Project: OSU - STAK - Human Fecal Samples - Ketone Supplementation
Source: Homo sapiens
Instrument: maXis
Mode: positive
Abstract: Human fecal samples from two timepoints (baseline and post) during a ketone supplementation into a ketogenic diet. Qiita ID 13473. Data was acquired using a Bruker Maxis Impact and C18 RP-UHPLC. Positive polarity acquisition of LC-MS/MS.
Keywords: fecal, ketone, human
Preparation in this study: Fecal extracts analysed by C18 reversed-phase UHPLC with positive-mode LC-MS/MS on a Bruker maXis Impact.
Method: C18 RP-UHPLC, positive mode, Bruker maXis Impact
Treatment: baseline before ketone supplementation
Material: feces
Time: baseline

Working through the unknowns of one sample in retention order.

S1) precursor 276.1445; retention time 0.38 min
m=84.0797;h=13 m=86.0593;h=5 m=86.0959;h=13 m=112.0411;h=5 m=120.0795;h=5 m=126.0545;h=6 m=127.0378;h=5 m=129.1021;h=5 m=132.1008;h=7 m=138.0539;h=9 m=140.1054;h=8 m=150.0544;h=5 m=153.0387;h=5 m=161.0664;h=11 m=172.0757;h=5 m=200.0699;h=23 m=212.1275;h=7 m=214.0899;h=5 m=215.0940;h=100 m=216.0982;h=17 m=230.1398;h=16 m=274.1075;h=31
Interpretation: Best ion formula, uncertain: C12H22NO6+. This ion alone may not settle the call. Much of the strong signal is not assigned to this ion.

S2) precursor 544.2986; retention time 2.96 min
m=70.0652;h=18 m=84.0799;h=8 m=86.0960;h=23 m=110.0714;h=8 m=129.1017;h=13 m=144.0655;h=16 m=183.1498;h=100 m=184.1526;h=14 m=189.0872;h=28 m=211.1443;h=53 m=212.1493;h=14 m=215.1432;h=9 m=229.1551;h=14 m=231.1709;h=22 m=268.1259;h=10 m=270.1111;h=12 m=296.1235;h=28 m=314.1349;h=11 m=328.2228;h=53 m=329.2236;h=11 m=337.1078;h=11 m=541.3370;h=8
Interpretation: Main product ions: 328.2228 C16H30N3O4+, 296.1235 C13H18N3O5+, 211.1443 C11H19N2O2+. Best ion formula, uncertain: C24H42N5O9+.

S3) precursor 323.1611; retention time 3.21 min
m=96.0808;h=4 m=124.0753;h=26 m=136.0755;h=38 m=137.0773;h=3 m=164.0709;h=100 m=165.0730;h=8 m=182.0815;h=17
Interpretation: Main product ions: 182.0815 C9H12NO3+, 164.0709 C9H10NO2+, 136.0755 C8H10NO+, 124.0753 C7H10NO+. Best ion formula, uncertain: C16H23N2O5+.
